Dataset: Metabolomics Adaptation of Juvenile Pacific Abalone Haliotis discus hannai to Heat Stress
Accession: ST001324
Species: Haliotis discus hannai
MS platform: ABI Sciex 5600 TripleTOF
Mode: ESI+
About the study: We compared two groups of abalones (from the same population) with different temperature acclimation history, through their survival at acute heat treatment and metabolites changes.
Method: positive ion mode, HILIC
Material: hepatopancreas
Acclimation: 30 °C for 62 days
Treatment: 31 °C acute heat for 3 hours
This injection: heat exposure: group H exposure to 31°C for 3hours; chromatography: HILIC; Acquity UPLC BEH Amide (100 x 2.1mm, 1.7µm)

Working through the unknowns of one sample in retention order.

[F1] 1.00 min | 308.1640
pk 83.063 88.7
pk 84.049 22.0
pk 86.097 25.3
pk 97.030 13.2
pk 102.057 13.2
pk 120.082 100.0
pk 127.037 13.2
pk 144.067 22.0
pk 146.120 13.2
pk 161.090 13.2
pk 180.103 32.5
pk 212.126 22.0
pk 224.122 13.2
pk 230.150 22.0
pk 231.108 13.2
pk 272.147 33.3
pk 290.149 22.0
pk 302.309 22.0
Losses from the precursor: 2 H2O to 272.147. Fragments with one fitting formula: 146.120 C7H16NO2+, 144.067 C6H10NO3+, 120.082 C8H10N+, 102.057 C4H8NO2+, 86.097 C5H12N+.

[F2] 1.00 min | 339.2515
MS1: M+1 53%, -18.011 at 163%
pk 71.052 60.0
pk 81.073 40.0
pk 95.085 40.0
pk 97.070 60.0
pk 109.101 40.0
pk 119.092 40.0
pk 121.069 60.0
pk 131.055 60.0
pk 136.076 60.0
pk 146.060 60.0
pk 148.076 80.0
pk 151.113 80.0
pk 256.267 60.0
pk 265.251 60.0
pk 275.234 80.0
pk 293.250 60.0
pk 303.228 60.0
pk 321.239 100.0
Losses from the precursor: CH2O2 to 293.250.

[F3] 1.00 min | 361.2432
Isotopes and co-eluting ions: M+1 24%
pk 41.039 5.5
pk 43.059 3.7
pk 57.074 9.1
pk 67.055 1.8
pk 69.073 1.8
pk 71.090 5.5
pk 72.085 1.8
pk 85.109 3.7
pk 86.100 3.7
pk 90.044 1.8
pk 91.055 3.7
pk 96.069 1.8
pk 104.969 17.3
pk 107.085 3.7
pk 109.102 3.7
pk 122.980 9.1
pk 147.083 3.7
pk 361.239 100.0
Fragments with one fitting formula: 109.102 C8H13+, 67.055 C5H7+, 41.039 C3H5+.

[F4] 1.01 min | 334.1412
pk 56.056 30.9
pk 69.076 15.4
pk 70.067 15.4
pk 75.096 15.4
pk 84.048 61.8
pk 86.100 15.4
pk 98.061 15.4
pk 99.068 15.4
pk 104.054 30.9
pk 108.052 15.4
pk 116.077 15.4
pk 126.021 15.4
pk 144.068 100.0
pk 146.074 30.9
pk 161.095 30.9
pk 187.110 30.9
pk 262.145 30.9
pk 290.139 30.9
Likely formula C13H23N3O5S ([M+H]+, ion C13H24N3O5S+). A better scan would help confirm this.
Chance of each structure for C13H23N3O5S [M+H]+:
- COC(=O)C(CCC(N)=O)NC(=O)C(CCSC)NC(C)=O (in silico): 20%
- something else: 80%
Assigned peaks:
- 70.067 = C4H8N+
- 98.061 = C5H8NO+
- 104.054 = C4H10NS+
- 126.021 = C5H4NO3+
- 187.110 = C8H15N2O3+ loss of C5H9NO2S

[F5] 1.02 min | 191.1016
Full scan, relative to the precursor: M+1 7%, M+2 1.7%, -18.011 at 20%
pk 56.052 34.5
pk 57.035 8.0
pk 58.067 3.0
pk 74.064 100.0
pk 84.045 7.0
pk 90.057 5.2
No annotation.

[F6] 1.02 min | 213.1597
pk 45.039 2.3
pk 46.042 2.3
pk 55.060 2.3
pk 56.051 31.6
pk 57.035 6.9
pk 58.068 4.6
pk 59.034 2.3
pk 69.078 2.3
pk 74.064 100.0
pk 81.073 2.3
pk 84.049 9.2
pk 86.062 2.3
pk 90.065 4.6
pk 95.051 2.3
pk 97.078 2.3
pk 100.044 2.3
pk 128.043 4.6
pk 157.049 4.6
Fragments with one fitting formula: 57.035 C3H5O+, 56.051 C3H6N+.

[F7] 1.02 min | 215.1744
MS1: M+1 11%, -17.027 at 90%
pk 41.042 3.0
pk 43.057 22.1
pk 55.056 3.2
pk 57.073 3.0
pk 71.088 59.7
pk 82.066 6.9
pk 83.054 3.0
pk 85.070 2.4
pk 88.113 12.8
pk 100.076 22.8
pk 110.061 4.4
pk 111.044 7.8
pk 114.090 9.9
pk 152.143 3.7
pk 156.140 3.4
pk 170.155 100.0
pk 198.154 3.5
Tentatively N'-pentylhexanediamide, CCCCCNC(=O)CCCCC(N)=O or a related isomer (C11H22N2O2, [M+H]+).
Chance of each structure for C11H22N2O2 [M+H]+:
- N'-pentylhexanediamide, CCCCCNC(=O)CCCCC(N)=O: 44%
- something else: 56%
Assigned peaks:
- 82.066 = C5H8N+ loss of C6H15NO2
- 88.113 = C5H14N+ loss of C6H9NO2
- 100.076 = C5H10NO+ loss of C6H13NO
- 110.061 = C6H8NO+ loss of C5H15NO
- 111.044 = C6H7O2+ loss of C5H16N2
- 170.155 = C10H20NO+ loss of CH3NO

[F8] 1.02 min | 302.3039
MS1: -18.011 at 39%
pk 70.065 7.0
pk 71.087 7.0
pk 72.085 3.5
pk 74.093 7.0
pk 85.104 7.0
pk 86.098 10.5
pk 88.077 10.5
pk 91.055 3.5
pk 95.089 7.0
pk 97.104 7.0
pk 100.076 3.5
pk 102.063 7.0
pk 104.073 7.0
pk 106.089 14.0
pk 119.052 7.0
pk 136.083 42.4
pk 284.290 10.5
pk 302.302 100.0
Fragments with one fitting formula: 88.077 C4H10NO+, 86.098 C5H12N+, 71.087 C5H11+, 70.065 C4H8N+.

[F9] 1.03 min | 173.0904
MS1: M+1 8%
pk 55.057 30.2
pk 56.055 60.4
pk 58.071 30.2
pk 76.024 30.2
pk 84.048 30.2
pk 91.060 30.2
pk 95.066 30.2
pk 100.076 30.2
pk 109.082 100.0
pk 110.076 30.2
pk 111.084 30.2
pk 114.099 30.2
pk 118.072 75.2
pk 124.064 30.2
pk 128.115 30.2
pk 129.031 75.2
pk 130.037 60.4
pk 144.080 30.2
Unknown.

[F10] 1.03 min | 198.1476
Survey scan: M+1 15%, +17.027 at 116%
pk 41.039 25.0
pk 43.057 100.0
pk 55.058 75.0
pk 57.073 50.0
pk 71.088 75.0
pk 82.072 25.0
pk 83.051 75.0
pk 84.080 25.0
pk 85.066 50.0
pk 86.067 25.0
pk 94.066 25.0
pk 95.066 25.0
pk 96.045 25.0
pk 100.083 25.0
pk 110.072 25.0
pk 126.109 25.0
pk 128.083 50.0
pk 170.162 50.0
The ion is C11H20NO2+. Another ion of the same compound would help confirm this. Much of the strong signal is not assigned to this ion.

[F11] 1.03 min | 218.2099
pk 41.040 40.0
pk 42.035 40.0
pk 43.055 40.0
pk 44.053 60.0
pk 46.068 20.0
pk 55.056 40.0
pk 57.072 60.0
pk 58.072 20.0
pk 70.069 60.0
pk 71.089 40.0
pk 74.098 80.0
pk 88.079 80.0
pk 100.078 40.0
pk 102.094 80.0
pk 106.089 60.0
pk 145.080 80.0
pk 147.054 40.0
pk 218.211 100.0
Fragments with one fitting formula: 43.055 C3H7+.

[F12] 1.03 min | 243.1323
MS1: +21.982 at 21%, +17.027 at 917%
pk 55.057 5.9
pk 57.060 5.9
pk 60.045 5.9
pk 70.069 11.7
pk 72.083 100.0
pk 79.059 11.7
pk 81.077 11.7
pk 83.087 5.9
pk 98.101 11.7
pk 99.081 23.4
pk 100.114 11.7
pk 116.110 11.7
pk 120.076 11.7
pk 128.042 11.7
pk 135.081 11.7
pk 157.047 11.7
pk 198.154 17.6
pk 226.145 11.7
Best ion formula, uncertain: C11H19N2O4+. This spectrum alone may not be enough to confirm it.
Assigned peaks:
- 60.045 = C2H6NO+ loss of C9H13NO3
- 72.083 = C4H10N+ loss of C7H9NO4
- 83.087 = C6H11+ loss of C5H8N2O4
- 99.081 = C6H11O+ loss of C5H8N2O3
- 100.114 = C6H14N+ loss of C5H5NO4
- 135.081 = C9H11O+ loss of C2H8N2O3

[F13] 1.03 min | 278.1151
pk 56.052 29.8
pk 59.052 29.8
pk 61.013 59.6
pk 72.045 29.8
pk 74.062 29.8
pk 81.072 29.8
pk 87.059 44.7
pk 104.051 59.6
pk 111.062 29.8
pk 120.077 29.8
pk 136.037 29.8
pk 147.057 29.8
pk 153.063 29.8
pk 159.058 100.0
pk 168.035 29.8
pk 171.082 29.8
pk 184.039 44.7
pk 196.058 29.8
Fragments with one fitting formula: 81.072 C6H9+, 72.045 C3H6NO+.

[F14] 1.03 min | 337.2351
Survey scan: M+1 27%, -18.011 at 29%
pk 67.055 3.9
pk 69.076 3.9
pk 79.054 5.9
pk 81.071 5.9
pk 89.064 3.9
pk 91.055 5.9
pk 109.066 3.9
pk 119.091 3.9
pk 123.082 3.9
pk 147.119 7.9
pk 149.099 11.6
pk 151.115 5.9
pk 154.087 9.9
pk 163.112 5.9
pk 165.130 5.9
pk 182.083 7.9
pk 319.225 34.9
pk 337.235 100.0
Fragments with one fitting formula: 147.119 C11H15+, 81.071 C6H9+, 67.055 C5H7+.

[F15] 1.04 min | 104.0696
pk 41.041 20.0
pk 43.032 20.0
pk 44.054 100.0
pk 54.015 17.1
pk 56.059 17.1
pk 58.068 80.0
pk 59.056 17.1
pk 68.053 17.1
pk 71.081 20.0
Best ion formula, uncertain: C4H10NO2+. Much of the strong signal is not assigned to this ion.

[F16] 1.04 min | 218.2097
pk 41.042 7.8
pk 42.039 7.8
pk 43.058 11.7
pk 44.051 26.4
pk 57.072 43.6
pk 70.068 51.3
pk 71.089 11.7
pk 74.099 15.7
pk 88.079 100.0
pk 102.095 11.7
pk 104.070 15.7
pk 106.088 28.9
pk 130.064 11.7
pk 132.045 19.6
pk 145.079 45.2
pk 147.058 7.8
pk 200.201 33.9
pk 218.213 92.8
Losses from the precursor: H2O to 200.201. Fragments with one fitting formula: 104.070 C4H10NO2+.

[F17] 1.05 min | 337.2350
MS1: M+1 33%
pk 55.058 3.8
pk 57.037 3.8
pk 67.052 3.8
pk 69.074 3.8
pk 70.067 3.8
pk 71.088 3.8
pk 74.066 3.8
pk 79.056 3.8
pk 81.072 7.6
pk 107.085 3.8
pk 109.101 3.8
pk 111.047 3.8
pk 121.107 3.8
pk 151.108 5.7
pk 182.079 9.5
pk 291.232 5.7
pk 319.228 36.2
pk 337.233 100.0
Losses from the precursor: H2O to 319.228, CH2O2 to 291.232. Fragments with one fitting formula: 81.072 C6H9+, 79.056 C6H7+, 70.067 C4H8N+.

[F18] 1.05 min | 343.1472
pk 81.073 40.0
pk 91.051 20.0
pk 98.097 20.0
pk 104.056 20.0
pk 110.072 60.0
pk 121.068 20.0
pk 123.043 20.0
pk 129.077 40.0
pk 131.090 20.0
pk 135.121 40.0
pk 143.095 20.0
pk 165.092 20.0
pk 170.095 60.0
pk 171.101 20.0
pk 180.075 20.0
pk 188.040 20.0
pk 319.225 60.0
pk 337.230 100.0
Fragments with one fitting formula: 98.097 C6H12N+.

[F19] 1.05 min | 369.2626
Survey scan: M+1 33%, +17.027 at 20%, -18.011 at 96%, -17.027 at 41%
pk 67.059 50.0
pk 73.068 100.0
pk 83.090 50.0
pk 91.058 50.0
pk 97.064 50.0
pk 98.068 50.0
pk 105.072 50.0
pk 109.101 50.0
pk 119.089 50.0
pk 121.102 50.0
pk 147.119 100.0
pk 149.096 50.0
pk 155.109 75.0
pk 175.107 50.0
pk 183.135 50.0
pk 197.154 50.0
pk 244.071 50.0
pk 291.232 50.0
Fragments with one fitting formula: 155.109 C9H15O2+, 147.119 C11H15+, 121.102 C9H13+, 105.072 C8H9+.

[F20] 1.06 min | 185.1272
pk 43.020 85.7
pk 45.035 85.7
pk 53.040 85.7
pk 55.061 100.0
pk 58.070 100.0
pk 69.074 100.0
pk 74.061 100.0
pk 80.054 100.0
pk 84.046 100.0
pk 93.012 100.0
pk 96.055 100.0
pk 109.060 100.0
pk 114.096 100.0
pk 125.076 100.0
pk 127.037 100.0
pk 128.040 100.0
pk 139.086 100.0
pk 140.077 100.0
Best ion formula, uncertain: C9H17N2O2+. This spectrum alone may not be enough to confirm it. Much of the strong signal is not assigned to this ion.

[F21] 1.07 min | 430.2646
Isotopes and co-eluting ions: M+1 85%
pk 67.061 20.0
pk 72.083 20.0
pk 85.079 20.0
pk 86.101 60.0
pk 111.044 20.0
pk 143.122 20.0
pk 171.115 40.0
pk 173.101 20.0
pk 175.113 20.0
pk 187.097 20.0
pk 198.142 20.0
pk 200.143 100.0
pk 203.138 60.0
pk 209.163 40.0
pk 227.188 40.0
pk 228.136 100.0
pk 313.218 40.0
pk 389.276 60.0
Losses from the precursor: C8H13NO5 to 227.188.

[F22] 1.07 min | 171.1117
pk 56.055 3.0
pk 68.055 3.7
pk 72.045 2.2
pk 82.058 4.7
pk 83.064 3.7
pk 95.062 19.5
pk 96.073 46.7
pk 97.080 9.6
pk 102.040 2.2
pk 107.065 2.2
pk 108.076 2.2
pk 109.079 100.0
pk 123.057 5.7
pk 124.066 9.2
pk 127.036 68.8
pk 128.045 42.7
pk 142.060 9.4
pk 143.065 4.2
Likely formula C8H14N2O2 ([M+H]+, ion C8H15N2O2+). Much of the strong signal is not assigned to this ion.

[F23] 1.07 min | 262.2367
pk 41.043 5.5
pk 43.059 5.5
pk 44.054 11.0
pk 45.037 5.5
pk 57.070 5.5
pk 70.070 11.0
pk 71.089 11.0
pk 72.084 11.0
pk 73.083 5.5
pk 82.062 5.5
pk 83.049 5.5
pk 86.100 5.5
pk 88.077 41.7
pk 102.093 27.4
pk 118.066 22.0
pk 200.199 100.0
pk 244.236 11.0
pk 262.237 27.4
Best ion formula, uncertain: C14H32NO3+. This spectrum alone may not be enough to confirm it. Much of the strong signal is not assigned to this ion.

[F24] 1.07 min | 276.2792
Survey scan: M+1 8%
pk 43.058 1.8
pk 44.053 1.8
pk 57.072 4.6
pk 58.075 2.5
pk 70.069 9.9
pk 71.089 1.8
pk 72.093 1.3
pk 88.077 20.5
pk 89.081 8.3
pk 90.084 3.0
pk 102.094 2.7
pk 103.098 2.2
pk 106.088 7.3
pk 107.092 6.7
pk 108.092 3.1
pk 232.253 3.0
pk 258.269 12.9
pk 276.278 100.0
No confident match or formula.

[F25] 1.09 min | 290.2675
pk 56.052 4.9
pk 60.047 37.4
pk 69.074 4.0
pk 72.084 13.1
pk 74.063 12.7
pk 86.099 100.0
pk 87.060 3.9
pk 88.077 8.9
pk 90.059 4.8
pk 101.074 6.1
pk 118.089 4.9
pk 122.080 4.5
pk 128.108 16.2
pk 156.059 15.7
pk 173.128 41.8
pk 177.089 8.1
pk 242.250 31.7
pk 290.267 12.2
Fragments with one fitting formula: 88.077 C4H10NO+, 86.099 C5H12N+.
